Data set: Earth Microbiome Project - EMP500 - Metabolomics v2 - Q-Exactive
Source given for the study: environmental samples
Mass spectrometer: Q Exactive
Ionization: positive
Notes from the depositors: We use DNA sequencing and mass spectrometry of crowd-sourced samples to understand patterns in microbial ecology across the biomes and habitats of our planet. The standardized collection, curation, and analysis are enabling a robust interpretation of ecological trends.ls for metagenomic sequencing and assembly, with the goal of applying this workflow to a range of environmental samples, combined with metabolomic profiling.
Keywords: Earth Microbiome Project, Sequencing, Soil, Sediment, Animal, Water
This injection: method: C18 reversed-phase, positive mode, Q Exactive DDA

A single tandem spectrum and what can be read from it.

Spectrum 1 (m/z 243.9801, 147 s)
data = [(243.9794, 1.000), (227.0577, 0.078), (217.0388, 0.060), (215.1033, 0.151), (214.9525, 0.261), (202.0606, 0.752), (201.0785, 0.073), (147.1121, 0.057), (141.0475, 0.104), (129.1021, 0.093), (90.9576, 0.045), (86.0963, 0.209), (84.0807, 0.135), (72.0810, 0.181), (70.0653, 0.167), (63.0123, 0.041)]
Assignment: No confident match or formula.
